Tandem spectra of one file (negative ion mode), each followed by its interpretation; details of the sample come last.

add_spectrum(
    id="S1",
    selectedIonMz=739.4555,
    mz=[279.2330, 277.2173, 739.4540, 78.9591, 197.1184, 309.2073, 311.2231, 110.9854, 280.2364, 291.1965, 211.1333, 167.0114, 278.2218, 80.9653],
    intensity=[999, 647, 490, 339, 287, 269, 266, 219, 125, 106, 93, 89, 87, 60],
    annotation=["C18H31O2-", "C18H29O2-", "C40H68O10P- precursor", "O3P-", "C11H17O3-", "C18H29O4-", "C18H31O4-", "CH4O4P-", "", "C18H27O3-", "", "C4H8O5P-", "", ""]
)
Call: Best ion formula, uncertain: C40H68O10P-. Collision energy 27.5.

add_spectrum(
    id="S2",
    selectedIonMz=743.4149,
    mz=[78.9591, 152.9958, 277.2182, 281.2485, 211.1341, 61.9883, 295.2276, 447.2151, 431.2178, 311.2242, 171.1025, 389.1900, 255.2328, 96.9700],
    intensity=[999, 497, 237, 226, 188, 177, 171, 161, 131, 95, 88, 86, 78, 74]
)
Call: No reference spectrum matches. Formula: undetermined. By mass alone: 171.1025 C9H15O3-. Collision energy 27.5.

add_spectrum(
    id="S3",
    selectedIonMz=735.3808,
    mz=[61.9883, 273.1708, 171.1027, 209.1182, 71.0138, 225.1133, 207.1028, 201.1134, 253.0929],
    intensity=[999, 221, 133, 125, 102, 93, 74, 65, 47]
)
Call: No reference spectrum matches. Ranked ion formulas (unconfirmed): C48H51N2O5- 0.22. By mass alone: 171.1027 C9H15O3-, 71.0138 C3H3O2-. Collision energy 27.5.

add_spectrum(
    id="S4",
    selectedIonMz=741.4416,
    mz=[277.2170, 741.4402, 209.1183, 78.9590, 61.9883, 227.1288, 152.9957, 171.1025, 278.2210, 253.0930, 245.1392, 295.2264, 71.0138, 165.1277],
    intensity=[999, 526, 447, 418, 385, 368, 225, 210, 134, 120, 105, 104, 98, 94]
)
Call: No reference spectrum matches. Formula: undetermined. By mass alone: 71.0138 C3H3O2-. Collision energy 27.5.

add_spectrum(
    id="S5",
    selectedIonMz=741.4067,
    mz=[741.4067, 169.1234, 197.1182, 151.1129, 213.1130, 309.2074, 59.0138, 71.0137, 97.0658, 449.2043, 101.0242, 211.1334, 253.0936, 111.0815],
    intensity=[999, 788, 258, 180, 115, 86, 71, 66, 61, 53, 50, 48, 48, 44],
    annotation=["C38H61O14- precursor", "C10H17O2-", "C11H17O3-", "C10H15O-", "C11H17O4-", "C18H29O4-", "C2H3O2-", "C3H3O2-", "C6H9O-", "C20H33O11-", "C4H5O3-", "C12H19O3-", "C9H17O8-", "C7H11O-"]
)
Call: Ion C38H61O14-, likely [M-H]- of C38H62O14; structure open. Confidence 0.75. Collision energy 27.5.

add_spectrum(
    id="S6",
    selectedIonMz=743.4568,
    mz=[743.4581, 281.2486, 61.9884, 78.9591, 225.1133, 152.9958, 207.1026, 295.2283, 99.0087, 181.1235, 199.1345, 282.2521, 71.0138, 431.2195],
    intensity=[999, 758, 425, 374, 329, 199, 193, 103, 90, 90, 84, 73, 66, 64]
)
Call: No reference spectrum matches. Formula: undetermined. By mass alone: 99.0087 C4H3O3-, 71.0138 C3H3O2-. Collision energy 27.5.

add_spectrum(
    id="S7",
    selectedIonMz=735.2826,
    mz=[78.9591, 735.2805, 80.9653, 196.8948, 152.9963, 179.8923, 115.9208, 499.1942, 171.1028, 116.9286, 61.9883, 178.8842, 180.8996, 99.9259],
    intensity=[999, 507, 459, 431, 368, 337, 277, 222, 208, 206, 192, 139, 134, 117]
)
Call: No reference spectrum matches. Formula: undetermined. By mass alone: 171.1028 C9H15O3-. Collision energy 27.5.

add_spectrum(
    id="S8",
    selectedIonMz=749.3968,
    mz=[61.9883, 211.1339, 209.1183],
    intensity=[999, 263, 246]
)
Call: Best ion formula, uncertain: C36H61O16-. Some main peaks are unassigned, so the spectrum may be mixed. Collision energy 27.5.

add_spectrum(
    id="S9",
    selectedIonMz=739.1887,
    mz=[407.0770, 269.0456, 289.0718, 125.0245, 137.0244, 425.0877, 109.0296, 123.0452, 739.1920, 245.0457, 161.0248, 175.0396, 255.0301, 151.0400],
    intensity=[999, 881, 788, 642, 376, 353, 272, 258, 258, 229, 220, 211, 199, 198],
    annotation=["C22H15O8-", "C15H9O5-", "C15H13O6-", "C6H5O3-", "C7H5O3-", "C22H17O9-", "C6H5O2-", "C7H7O2-", "C36H35O17- precursor", "C13H9O5-", "C9H5O3-", "C10H7O3-", "", "C8H7O3-"]
)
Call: Tentatively OCC1OC(OC2Cc3c(O)cc(O)c(C4c5c(O)cc(O)cc5OC(c5ccc(O)c(O)c5)C4O)c3OC2c2ccc(O)c(O)c2)C(O)C(O)C1O or a related isomer (C36H36O17, [M-H]-). Confidence 0.50. Collision energy 27.5.

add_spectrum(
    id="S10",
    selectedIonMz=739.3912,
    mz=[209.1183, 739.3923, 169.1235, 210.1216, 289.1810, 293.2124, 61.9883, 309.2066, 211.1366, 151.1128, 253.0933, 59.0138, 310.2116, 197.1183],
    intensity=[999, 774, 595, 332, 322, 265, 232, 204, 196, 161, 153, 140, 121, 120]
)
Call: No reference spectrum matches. Formula: undetermined. By mass alone: 169.1235 C10H17O2-, 151.1128 C10H15O-, 59.0138 C2H3O2-. Collision energy 27.5.

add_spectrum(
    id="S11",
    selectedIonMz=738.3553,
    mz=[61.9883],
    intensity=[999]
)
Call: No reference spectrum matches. Ranked ion formulas (unconfirmed): C33H56NO17- 0.83; C46H48N3O6- 0.13. Collision energy 27.5.

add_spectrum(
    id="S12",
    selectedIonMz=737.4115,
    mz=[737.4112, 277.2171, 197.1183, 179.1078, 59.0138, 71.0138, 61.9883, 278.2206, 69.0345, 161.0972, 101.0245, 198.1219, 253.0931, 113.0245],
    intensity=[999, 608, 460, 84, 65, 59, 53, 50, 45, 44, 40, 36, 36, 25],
    annotation=["C39H61O13- precursor", "C18H29O2-", "C11H17O3-", "C11H15O2-", "C2H3O2-", "C3H3O2-", "", "", "C4H5O-", "C11H13O-", "C4H5O3-", "", "C9H17O8-", "C5H5O3-"]
)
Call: Ion C39H61O13-, likely [M-H]- of C39H62O13; structure open. Confidence 0.77. Collision energy 27.5.

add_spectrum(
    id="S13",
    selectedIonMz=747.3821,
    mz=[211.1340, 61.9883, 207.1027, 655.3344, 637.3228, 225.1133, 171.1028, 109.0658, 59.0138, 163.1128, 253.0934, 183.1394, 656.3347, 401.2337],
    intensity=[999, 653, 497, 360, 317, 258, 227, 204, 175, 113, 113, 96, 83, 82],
    annotation=["C12H19O3-", "", "C12H15O3-", "C33H51O13-", "C33H49O12-", "C12H17O4-", "C9H15O3-", "C7H9O-", "C2H3O2-", "C11H15O-", "C9H17O8-", "C11H19O2-", "", "C24H33O5-"]
)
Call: Best ion formula, uncertain: C36H59O16-. Confidence 0.63. Collision energy 27.5.

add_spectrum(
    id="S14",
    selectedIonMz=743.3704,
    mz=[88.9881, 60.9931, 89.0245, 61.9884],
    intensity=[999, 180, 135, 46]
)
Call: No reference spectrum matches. Ranked ion formulas (unconfirmed): C46H51N2O7- 0.39. By mass alone: 89.0245 C3H5O3-. Collision energy 27.5.

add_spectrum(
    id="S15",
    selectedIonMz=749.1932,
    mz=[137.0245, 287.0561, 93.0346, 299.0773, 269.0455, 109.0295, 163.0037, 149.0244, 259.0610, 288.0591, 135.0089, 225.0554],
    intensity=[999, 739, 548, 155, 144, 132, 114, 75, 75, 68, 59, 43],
    annotation=["C7H5O3-", "C15H11O6-", "C6H5O-", "C13H15O8-", "C15H9O5-", "C6H5O2-", "", "C8H5O3-", "C14H11O5-", "", "", "C14H9O3-"]
)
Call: Best ion formula, uncertain: C34H37O19-. Confidence 0.59. Collision energy 27.5.

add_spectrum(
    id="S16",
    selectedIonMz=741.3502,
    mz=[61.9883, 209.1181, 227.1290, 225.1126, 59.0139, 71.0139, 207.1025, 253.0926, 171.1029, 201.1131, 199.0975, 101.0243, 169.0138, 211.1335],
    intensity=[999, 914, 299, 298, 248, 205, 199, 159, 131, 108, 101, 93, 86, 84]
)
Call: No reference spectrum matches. Formula: undetermined. By mass alone: 171.1029 C9H15O3-, 101.0243 C4H5O3-, 71.0139 C3H3O2-, 59.0139 C2H3O2-. Collision energy 27.5.

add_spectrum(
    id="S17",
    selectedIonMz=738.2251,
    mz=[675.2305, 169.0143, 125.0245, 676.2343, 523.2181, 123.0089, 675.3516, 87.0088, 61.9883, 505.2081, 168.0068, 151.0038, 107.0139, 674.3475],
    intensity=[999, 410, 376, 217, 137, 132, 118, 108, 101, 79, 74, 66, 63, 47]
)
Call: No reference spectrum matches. Ranked ion formulas (unconfirmed): C33H40NO18- 0.88. Under C33H40NO18-: main product ions: 523.2181 C26H35O11-, 505.2081 C26H33O10-, 169.0143 C7H5O5-, 125.0245 C6H5O3-, 87.0088 C3H3O3-. Collision energy 27.5.

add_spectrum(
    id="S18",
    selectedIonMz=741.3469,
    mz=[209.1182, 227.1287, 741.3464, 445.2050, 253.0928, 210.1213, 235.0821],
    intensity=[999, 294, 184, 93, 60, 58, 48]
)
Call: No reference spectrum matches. Formula: undetermined. Collision energy 27.5.

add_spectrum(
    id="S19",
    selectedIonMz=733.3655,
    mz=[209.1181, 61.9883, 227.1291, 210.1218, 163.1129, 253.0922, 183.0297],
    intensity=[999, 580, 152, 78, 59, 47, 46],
    annotation=["C12H17O3-", "", "C12H19O4-", "", "C11H15O-", "", "C8H7O5-"]
)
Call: Best ion formula, uncertain: C35H57O16-. Confidence 0.51. Collision energy 27.5.

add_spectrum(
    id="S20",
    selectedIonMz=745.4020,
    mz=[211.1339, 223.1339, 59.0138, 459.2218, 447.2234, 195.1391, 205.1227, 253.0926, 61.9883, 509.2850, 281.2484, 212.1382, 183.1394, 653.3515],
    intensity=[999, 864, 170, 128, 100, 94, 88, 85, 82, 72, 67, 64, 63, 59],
    annotation=["C12H19O3-", "C13H19O3-", "C2H3O2-", "", "C21H35O10-", "C12H19O2-", "", "C9H17O8-", "", "", "C18H33O2-", "", "C11H19O2-", ""]
)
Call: Best ion formula, uncertain: C37H61O15-. Confidence 0.59. Collision energy 27.5.

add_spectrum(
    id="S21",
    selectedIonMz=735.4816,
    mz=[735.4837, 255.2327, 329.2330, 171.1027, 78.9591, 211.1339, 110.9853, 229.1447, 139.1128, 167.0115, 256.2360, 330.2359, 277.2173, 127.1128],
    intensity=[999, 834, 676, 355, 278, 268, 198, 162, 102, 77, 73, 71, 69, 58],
    annotation=["C38H72O11P- precursor", "C16H31O2-", "C18H33O5-", "C9H15O3-", "O3P-", "C12H19O3-", "CH4O4P-", "C12H21O4-", "C9H15O-", "C4H8O5P-", "", "", "C18H29O2-", "C8H15O-"]
)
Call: Ion C38H72O11P-, likely [M-H]- of C38H73O11P; structure open. Confidence 0.80. Collision energy 27.5.
Ranked candidates for C38H73O11P [M-H]-: CCCCCCCCCCCCCCCC(=O)OCC(COP(=O)(O)OC)OC(=O)CCCCCCCC(O)C=CC(O)C(O)CCCCC (in silico) (11%) | something else (89%)

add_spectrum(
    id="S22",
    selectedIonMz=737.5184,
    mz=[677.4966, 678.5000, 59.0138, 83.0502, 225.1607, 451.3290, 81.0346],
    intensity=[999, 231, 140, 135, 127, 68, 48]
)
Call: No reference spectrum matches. Formula: undetermined. Losses from the precursor: C2H4O2 to 677.4966. By mass alone: 83.0502 C5H7O-, 59.0138 C2H3O2-. Collision energy 27.5.

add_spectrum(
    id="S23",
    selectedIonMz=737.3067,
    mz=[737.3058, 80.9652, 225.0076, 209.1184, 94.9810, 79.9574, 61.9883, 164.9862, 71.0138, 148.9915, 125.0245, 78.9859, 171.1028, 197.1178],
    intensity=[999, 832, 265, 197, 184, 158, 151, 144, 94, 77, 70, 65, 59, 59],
    annotation=["C33H53O16S- precursor", "HO3S-", "C6H9O7S-", "C12H17O3-", "CH3O3S-", "", "", "C4H5O5S-", "C3H3O2-", "C4H5O4S-", "C6H5O3-", "CH3O2S-", "C9H15O3-", "C11H17O3-"]
)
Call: Best ion formula, uncertain: C33H53O16S-. Confidence 0.77. Collision energy 27.5.

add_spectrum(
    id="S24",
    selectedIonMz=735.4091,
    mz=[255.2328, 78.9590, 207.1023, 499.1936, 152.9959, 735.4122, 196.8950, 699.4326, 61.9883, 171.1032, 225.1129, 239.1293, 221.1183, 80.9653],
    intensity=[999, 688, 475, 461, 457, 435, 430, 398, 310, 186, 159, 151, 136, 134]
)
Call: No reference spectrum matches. Formula: undetermined. Losses from the precursor: HCl to 699.4326. By mass alone: 171.1032 C9H15O3-. Collision energy 27.5.

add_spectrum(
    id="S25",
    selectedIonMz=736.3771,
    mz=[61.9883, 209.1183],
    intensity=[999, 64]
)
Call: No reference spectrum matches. Ranked ion formulas (unconfirmed): C34H58NO16- 0.89. Collision energy 27.5.

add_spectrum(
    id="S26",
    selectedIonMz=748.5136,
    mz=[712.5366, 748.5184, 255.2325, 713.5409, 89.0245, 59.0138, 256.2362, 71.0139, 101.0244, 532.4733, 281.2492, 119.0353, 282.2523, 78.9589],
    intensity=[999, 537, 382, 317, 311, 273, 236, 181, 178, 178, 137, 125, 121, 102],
    annotation=["C40H74NO9-", "C40H75ClNO9- precursor", "C16H31O2-", "", "C3H5O3-", "C2H3O2-", "", "C3H3O2-", "C4H5O3-", "C34H62NO3-", "C18H33O2-", "C4H7O4-", "", "CClO2-"]
)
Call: Tentatively the lipid HexCer 34:2;O3 (C40H75NO9, [M+Cl]-). Confidence 0.52. Collision energy 27.5.

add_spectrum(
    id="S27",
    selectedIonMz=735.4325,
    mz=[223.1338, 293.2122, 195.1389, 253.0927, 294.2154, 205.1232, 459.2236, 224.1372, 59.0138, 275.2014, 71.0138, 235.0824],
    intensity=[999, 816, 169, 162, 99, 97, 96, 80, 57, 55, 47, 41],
    annotation=["C13H19O3-", "C18H29O3-", "C12H19O2-", "C9H17O8-", "", "C13H17O2-", "C22H35O10-", "", "C2H3O2-", "C18H27O2-", "C3H3O2-", "C9H15O7-"]
)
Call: Best ion formula, uncertain: C40H63O12-. Confidence 0.51. Collision energy 27.5.

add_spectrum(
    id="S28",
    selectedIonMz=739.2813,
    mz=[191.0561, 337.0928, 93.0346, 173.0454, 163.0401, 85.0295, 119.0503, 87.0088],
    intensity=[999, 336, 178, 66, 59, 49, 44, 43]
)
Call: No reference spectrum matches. Ranked ion formulas (unconfirmed): C35H47O17- 0.87. If right, neutral C35H48O17, [M-H]-. Under C35H47O17-: main product ions: 337.0928 C16H17O8-, 191.0561 C7H11O6-, 173.0454 C7H9O5-, 163.0401 C9H7O3-, 119.0503 C8H7O-, 93.0346 C6H5O-, 87.0088 C3H3O3-, 85.0295 C4H5O2-. Collision energy 27.5.

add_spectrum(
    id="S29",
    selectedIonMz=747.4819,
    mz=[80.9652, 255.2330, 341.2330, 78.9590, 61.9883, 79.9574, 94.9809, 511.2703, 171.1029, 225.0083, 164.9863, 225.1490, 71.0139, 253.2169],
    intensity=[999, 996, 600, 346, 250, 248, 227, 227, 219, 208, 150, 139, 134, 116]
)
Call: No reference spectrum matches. Formula: undetermined. By mass alone: 171.1029 C9H15O3-, 71.0139 C3H3O2-. Collision energy 27.5.

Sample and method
Study organism: Toxicodendron succedaneum
Mass spectrometer: Q Exactive
Dataset: Reference metabolome of Toxicodendron succedaneum, several tissues, redundant spectra removed
